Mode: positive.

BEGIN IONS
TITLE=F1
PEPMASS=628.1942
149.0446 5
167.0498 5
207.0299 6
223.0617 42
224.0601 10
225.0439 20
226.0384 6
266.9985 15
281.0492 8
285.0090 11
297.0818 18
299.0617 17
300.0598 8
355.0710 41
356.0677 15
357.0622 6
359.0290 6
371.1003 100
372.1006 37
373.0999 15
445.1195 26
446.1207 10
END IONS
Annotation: Reads as siloxane background ion. (p = 0.95). Eluted at 671 s.

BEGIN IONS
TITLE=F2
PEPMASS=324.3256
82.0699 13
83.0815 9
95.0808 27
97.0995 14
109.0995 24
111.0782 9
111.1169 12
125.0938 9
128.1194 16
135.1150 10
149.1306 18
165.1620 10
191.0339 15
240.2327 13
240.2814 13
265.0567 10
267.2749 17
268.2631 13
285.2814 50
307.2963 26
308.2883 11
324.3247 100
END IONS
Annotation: Best ion formula, uncertain: C21H42NO+. Eluted at 675 s.

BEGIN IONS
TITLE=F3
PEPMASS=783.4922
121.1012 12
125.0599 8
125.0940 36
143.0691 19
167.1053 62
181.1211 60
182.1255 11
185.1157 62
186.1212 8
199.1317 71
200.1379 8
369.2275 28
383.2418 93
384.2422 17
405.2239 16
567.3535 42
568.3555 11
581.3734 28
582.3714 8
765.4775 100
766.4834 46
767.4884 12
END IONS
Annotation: Precursor loses H2O to 765.4775. By mass alone: 143.0691 C7H11O3+. Eluted at 676 s.

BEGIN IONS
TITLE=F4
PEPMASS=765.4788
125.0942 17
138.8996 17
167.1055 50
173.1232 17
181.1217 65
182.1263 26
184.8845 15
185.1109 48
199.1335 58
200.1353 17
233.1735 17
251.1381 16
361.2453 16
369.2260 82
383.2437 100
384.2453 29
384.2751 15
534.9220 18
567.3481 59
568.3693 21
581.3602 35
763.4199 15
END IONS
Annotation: The ion is C42H69O12+. Eluted at 676 s.

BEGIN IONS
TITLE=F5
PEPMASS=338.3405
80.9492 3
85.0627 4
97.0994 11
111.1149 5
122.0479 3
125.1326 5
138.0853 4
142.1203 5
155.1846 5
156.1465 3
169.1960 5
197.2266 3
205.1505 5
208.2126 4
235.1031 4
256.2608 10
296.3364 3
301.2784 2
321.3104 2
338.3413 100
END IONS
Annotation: Best ion formula, uncertain: C22H44NO+. This scan alone may not settle the call. Eluted at 681 s.

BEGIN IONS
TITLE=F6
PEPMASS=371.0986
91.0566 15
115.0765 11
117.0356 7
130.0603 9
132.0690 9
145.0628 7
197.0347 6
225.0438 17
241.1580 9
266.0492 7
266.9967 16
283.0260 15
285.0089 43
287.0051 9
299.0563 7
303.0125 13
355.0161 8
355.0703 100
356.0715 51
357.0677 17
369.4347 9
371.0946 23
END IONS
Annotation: Reads as siloxane background ion. This scan alone may not settle the call. (p = 0.93). Eluted at 684 s.

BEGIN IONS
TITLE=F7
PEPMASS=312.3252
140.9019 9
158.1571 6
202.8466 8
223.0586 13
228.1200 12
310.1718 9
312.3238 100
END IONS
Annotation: Best ion formula, uncertain: C20H42NO+. This scan alone may not settle the call. Eluted at 687 s.

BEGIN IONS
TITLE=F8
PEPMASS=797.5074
125.0939 36
143.0692 17 C7H11O3+
167.1050 30 C10H15O2+
181.1212 83 C11H17O2+
182.1234 9
185.1149 33
199.1313 100 C11H19O3+
200.1351 8
213.1473 11 C12H21O3+
383.2416 79 C21H35O6+
384.2450 21
397.2567 48 C22H37O6+
398.2621 8
405.2238 17 C23H33O6+
419.2412 10 C24H35O6+
567.3494 9 C31H51O9+
581.3677 52
582.3707 18
595.3842 12
779.4940 87
780.4968 37
781.5006 11
END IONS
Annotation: Best ion formula, uncertain: C43H73O13+. (p = 0.61). Eluted at 692 s.
Structure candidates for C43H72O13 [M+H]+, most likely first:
  CCC(O)CC1CCC(C(C)C(=O)OC(CC)CC2CCC(C(C)C(=O)OC(C)CC3CCC(C(C)C(=O)OC(CC)CC4CCC(C(C)C(=O)O)O4)O3)O2)O1, p=18%
  something else, p=82%

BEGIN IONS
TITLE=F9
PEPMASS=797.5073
125.0945 48 C8H13O+
139.1110 13 C9H15O+
143.0652 16
167.1049 42 C10H15O2+
181.1214 97 C11H17O2+
185.1175 68
195.1360 17 C12H19O2+
199.1318 100 C11H19O3+
200.1376 16
221.1125 13
369.2307 25
383.2412 67 C21H35O6+
384.2477 17 C21H36O6+•
397.2570 46 C22H37O6+
398.2659 14
419.2385 16 C24H35O6+
567.3495 30 C31H51O9+
581.3749 52
582.3679 22
779.4908 76 C43H71O12+
780.4947 31
781.4965 14
END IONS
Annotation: Best ion formula, uncertain: C43H73O13+. (p = 0.61). Eluted at 695 s.
Structure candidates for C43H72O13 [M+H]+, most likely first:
  CCC(O)CC1CCC(C(C)C(=O)OC(CC)CC2CCC(C(C)C(=O)OC(C)CC3CCC(C(C)C(=O)OC(CC)CC4CCC(C(C)C(=O)O)O4)O3)O2)O1, p=18%
  something else, p=82%

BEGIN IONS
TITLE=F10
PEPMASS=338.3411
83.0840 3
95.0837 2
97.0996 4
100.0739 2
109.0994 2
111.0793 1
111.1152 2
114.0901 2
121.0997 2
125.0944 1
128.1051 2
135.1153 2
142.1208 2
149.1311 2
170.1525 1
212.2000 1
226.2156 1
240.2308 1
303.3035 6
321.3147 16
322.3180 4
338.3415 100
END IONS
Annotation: Precursor loses H2O + NH3 to 303.3035. By mass alone: 135.1153 C10H15+, 121.0997 C9H13+. Eluted at 697 s.

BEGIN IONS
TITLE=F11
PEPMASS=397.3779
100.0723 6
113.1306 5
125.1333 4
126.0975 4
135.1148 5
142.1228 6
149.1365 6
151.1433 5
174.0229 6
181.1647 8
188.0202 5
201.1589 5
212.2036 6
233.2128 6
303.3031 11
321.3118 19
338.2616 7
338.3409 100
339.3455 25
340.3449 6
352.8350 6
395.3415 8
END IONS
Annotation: Ion C24H49N2O2+, likely [M+H]+ of C24H48N2O2; structure open. Eluted at 700 s.

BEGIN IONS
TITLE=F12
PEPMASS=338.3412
81.0687 2 C6H9+
83.0839 4
85.0996 1
95.0839 2 C7H11+
97.0994 4
100.0732 2
109.0995 2 C8H13+
111.0786 1
111.1142 2
114.0897 3 C6H12NO+
121.1000 2 C9H13+
123.1151 1 C9H15+
125.0946 1 C8H13O+
128.1055 3 C7H14NO+
135.1151 3 C10H15+
142.1216 2 C8H16NO+
149.1311 2 C11H17+
163.1470 1 C12H19+
303.3037 5 C22H39+
321.3146 11
322.3171 3
338.3412 100 precursor
END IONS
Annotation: Ion C22H44NO+, likely [M+H]+ of C22H43NO; structure open. This scan alone may not settle the call. (p = 0.93). Eluted at 700 s.

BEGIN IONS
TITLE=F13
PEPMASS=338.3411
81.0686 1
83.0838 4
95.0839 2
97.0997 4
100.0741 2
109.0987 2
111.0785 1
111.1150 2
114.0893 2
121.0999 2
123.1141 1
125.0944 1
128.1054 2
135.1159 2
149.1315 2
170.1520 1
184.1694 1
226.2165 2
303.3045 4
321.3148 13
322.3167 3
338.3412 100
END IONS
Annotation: The ion is C22H44NO+. This scan alone may not settle the call. Eluted at 701 s.

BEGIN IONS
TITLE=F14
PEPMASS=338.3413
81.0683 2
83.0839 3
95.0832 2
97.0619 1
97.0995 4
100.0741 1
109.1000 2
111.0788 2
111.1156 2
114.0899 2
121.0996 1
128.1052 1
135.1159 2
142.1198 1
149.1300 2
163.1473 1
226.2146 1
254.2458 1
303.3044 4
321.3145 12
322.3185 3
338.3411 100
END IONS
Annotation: The ion is C22H44NO+. This scan alone may not settle the call. Eluted at 702 s.

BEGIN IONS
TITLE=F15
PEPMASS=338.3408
81.0680 2
83.0840 4 C6H11+
85.0998 1 C6H13+
95.0835 2
97.0616 2
97.0999 4 C7H13+
100.0735 1
109.0977 1
111.0786 1
111.1153 2 C8H15+
114.0891 3
121.0985 2
123.1144 2
128.1060 2 C7H14NO+
135.1151 2 C10H15+
142.1206 2
149.1311 2 C11H17+
170.1503 1
303.3033 5 C22H39+
321.3136 12 C22H41O+
322.3177 3
338.3407 100 precursor
END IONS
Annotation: Tentatively the lipid FA 22:1 amide (C22H43NO, [M+H]+). This scan alone may not settle the call. (p = 0.65). Eluted at 703 s.

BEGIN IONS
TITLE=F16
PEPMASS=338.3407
81.0682 2
83.0834 4
85.0997 2 C6H13+
95.0840 2 C7H11+
97.0629 2
97.0985 3
100.0742 2 C5H10NO+
111.1146 3
114.0900 2 C6H12NO+
121.1002 2 C9H13+
125.0926 2
128.1042 2
135.1162 3 C10H15+
139.1089 2
142.1209 2 C8H16NO+
149.1317 2 C11H17+
184.1683 1 C11H22NO+
212.1993 2 C13H26NO+
303.3028 3 C22H39+
321.3138 12 C22H41O+
322.3174 2
338.3407 100 precursor
END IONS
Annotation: Ion C22H44NO+, likely [M+H]+ of C22H43NO; structure open. This scan alone may not settle the call. (p = 0.93). Eluted at 703 s.

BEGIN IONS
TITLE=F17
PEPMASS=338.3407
83.0841 5 C6H11+
95.0837 2
97.0637 1 C6H9O+
97.0993 4
100.0734 2
111.0791 2 C7H11O+
111.1145 2
114.0897 3 C6H12NO+
121.0998 2 C9H13+
125.0939 1
125.1298 1
128.1043 1
135.1149 3 C10H15+
142.1196 2
149.1313 2 C11H17+
170.1526 2 C10H20NO+
212.2014 2
303.3040 4
304.3077 2
321.3138 12 C22H41O+
322.3167 4
338.3405 100 precursor
END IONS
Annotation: Ion C22H44NO+, likely [M+H]+ of C22H43NO; structure open. This scan alone may not settle the call. (p = 0.93). Eluted at 705 s.

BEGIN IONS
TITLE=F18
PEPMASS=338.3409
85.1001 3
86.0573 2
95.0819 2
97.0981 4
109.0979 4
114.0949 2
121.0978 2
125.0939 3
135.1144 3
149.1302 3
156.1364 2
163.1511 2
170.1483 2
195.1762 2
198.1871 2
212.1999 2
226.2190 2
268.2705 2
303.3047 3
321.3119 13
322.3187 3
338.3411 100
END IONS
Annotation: The ion is C22H44NO+. This scan alone may not settle the call. Eluted at 709 s.

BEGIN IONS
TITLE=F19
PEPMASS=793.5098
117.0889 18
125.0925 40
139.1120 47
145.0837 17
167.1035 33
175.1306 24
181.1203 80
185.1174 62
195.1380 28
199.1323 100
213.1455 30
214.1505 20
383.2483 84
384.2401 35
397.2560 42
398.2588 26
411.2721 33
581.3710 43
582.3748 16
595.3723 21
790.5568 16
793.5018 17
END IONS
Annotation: Ion C44H73O12+, likely [M+H]+ of C44H72O12; structure open. Eluted at 710 s.

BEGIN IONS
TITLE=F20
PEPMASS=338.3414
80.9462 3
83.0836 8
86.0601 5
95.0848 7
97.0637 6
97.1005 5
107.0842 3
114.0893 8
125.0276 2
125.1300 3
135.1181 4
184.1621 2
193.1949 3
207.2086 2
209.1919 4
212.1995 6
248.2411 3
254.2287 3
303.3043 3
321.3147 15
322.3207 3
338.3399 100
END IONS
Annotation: The ion is C22H44NO+. Eluted at 713 s.

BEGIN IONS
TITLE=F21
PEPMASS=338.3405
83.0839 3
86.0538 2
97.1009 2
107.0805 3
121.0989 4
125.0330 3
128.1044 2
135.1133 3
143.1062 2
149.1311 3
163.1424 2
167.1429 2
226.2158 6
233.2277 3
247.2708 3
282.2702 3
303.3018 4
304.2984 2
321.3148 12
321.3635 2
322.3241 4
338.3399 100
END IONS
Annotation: The ion is C22H44NO+. Eluted at 714 s.

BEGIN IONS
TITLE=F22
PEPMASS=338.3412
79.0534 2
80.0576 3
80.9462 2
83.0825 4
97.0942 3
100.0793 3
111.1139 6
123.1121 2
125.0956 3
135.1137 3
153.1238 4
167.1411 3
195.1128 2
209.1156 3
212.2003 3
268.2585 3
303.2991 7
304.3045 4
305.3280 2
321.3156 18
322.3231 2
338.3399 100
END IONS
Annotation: The ion is C22H44NO+. Eluted at 716 s.

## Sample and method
Study organism: Sediment community
Instrument: maXis
Sample: method: maXis; material: sediment extract
Title: Standards and Controls Relating to Belizean Sediment Metabolome Analysis
Tags: Sediment metabolome
